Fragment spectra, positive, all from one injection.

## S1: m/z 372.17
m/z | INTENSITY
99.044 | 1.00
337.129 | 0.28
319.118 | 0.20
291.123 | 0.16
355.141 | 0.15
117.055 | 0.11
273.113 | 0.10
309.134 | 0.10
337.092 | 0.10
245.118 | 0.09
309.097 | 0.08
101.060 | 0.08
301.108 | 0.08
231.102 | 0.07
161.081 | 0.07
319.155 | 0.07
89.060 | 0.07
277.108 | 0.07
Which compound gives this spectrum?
Fragments with one fitting formula: 117.055 C5H9O3+, 101.060 C5H9O2+, 99.044 C5H7O2+, 89.060 C4H9O2+. No formula scored well. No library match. Observed at 221 s.

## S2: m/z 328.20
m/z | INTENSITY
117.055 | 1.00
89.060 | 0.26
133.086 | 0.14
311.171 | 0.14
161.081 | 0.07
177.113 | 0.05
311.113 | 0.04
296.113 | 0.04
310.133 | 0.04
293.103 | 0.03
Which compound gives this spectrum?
Fragments with one fitting formula: 133.086 C6H13O3+, 117.055 C5H9O3+, 89.060 C4H9O2+. Possible markers: 89.060 (polyethylene glycol unit). No formula scored well. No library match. Observed at 224 s.

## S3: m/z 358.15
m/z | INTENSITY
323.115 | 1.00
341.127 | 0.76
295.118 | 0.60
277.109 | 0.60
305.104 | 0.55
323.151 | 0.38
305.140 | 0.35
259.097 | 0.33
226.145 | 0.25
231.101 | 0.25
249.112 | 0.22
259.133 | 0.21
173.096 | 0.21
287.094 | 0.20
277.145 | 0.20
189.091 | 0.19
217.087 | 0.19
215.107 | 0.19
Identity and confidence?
No formula scored well. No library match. Observed at 215 s.

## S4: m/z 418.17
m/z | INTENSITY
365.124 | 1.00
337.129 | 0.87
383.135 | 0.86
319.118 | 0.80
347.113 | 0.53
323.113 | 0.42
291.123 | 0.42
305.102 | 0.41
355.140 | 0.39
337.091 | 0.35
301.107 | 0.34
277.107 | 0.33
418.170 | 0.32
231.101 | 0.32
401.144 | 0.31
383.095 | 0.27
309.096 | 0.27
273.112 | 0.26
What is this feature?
No formula scored well. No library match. Observed at 228 s.

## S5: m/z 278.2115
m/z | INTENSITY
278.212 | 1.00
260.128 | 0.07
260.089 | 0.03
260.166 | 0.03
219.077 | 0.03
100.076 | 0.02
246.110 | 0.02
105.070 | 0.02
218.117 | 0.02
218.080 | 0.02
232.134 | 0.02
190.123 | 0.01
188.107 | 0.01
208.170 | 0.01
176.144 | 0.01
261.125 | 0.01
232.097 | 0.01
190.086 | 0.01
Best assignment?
Fragments with one fitting formula: 105.070 C8H9+, 100.076 C5H10NO+. No formula scored well. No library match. Observed at 217 s.

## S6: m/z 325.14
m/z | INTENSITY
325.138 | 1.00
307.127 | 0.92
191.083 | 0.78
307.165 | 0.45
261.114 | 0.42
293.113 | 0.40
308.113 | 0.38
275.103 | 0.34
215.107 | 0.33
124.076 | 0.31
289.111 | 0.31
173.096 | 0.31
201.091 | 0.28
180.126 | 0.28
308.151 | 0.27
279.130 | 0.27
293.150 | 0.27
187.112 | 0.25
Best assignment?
Fragments with one fitting formula: 124.076 C7H10NO+. No formula scored well. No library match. Observed at 225 s.

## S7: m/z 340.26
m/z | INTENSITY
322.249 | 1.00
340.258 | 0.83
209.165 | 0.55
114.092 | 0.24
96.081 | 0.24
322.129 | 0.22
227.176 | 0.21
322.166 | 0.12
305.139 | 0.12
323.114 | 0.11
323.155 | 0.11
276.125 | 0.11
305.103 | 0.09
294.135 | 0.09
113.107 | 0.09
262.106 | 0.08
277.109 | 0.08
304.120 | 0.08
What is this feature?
Fragments with one fitting formula: 114.092 C6H12NO+, 113.107 C6H13N2+, 96.081 C6H10N+. No formula scored well. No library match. Observed at 224 s.

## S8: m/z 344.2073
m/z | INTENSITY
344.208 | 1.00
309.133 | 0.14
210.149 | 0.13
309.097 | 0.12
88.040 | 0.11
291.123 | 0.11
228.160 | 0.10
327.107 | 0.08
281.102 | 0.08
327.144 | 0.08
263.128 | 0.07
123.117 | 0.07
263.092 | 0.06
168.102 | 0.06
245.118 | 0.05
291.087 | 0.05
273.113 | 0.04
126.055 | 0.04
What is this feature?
Probably not a sample metabolite as such: calcium adduct ion, CaC12H33N4O3Na+. Confidence 0.71. Observed at 220 s.

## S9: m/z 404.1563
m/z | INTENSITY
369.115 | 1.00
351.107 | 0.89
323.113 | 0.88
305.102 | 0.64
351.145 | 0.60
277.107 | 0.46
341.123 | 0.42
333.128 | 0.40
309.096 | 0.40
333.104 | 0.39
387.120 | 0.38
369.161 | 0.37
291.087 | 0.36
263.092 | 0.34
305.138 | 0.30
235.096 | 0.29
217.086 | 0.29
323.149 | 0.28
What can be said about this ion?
No formula scored well. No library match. Observed at 221 s.

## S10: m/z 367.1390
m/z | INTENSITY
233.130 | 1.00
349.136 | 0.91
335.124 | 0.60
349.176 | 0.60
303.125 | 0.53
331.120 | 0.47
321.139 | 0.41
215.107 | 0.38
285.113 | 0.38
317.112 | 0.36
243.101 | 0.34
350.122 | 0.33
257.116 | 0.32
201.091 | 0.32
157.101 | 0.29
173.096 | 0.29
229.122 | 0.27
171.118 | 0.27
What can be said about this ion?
Fragments with one fitting formula: 171.118 C13H15+, 157.101 C12H13+. No formula scored well. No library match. Observed at 230 s.

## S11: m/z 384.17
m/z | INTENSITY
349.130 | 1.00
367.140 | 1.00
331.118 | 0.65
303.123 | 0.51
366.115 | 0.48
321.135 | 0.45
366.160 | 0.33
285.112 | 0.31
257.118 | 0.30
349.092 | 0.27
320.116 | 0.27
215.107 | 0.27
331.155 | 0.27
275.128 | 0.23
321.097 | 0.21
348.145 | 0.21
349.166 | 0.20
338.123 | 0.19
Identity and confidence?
No formula scored well. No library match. Observed at 221 s.

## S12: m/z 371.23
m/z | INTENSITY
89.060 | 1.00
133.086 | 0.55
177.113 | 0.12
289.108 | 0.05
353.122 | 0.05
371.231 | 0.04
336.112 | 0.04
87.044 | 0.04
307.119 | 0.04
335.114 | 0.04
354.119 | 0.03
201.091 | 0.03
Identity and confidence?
Fragments with one fitting formula: 133.086 C6H13O3+, 89.060 C4H9O2+. Possible markers: 133.086 (polyethylene glycol unit), 89.060 (polyethylene glycol unit). No formula scored well. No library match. Observed at 215 s.

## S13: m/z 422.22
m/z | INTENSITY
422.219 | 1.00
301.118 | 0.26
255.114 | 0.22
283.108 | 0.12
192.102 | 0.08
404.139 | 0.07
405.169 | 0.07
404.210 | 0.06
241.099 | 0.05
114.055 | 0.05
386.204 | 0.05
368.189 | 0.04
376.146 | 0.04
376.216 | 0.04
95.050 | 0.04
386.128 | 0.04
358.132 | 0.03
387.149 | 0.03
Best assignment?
Fragments with one fitting formula: 114.055 C5H8NO2+, 95.050 C6H7O+. No formula scored well. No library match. Observed at 225 s.

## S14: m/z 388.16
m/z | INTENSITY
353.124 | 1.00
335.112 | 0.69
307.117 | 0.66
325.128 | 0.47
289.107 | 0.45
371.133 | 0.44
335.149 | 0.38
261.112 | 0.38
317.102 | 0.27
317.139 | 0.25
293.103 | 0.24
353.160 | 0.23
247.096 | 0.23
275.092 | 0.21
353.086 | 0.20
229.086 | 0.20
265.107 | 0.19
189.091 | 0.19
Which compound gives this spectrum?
No formula scored well. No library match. Observed at 226 s.

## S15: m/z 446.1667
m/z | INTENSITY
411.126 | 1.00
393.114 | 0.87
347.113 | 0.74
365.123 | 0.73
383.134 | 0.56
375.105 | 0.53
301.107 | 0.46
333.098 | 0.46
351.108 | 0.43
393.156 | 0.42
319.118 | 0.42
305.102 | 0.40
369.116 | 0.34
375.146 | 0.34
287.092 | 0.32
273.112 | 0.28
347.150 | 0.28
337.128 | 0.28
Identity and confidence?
No formula scored well. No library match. Observed at 220 s.

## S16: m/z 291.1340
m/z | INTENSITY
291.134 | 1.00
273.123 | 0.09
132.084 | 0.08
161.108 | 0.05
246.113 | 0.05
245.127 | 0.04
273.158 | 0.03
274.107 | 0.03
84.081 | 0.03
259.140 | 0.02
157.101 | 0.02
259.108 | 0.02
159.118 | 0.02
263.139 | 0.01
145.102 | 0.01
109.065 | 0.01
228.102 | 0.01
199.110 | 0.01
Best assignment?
Fragments with one fitting formula: 161.108 C10H13N2+, 159.118 C12H15+, 157.101 C12H13+, 145.102 C11H13+, 109.065 C7H9O+, 84.081 C5H10N+. Possible markers: 84.081 (lysine or pipecolate immonium). No formula scored well. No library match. Observed at 217 s.

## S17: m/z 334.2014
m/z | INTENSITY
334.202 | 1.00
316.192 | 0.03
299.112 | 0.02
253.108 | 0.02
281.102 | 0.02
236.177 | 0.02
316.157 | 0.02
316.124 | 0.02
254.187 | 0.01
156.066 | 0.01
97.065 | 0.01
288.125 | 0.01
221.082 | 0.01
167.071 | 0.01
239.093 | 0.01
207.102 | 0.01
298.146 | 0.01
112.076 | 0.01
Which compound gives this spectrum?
Fragments with one fitting formula: 156.066 C7H10NO3+, 112.076 C6H10NO+, 97.065 C6H9O+. No formula scored well. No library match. Observed at 229 s.

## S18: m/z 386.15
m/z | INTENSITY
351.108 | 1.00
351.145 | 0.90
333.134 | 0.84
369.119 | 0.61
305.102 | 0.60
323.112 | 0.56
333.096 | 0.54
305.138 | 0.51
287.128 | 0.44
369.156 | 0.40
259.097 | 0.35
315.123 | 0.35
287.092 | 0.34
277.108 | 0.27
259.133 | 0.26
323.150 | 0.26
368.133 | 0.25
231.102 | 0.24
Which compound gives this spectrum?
Probably not a sample metabolite as such: calcium adduct ion, CaC16H28NO7+. Confidence 0.64. Observed at 219 s.

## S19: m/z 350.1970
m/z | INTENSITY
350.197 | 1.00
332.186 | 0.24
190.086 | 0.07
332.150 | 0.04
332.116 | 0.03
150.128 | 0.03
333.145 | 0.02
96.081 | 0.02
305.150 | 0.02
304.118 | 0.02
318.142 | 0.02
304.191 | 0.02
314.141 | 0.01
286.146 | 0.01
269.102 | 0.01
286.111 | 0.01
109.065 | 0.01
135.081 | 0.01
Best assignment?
Fragments with one fitting formula: 150.128 C10H16N+, 96.081 C6H10N+. No formula scored well. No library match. Observed at 221 s.

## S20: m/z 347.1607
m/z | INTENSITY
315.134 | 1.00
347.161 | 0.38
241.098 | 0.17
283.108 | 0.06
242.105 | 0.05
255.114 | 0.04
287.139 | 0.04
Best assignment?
No formula scored well. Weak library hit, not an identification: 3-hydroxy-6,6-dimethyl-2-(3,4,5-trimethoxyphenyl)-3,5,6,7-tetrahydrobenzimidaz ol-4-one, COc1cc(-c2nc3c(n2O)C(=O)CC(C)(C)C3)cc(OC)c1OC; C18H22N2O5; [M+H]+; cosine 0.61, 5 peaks. Observed at 227 s.

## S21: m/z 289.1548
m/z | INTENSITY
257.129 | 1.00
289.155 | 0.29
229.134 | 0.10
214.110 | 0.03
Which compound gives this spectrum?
No formula scored well. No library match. Observed at 222 s.

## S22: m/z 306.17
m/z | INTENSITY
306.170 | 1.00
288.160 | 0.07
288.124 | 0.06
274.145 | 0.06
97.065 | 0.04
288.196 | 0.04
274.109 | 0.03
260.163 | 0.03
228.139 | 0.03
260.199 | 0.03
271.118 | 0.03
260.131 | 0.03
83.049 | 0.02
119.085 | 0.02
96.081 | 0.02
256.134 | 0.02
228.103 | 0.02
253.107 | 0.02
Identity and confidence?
Fragments with one fitting formula: 119.085 C9H11+, 97.065 C6H9O+, 96.081 C6H10N+, 83.049 C5H7O+. No formula scored well. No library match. Observed at 224 s.

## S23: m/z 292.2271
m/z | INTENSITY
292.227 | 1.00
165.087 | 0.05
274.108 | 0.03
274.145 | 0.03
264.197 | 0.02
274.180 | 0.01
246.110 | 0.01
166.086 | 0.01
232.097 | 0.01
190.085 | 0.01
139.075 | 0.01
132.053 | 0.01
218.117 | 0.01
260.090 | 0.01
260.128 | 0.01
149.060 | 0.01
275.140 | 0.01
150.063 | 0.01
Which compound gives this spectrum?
No formula scored well. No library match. Observed at 229 s.

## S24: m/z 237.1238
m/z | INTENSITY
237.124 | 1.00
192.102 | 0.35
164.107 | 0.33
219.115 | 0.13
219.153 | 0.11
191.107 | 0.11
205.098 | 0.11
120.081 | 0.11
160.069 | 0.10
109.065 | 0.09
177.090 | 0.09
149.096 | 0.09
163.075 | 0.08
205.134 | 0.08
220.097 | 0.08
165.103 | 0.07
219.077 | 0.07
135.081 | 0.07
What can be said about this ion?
Fragments with one fitting formula: 165.103 C9H13N2O+, 164.107 C10H14NO+, 149.096 C10H13O+, 135.081 C9H11O+, 120.081 C8H10N+, 109.065 C7H9O+. Possible markers: 120.081 (phenylalanine immonium). No formula scored well. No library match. Observed at 227 s.

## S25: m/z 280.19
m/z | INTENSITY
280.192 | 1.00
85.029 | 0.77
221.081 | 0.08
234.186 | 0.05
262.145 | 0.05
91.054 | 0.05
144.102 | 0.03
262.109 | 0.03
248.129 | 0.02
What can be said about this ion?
Fragments with one fitting formula: 91.054 C7H7+, 85.029 C4H5O2+. No formula scored well. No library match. Observed at 223 s.

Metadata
Source given for the study: environmental samples
MS platform: Q Exactive
Setting: coral reef, Moorea
Extract: solid-phase extraction (PPL)
Material: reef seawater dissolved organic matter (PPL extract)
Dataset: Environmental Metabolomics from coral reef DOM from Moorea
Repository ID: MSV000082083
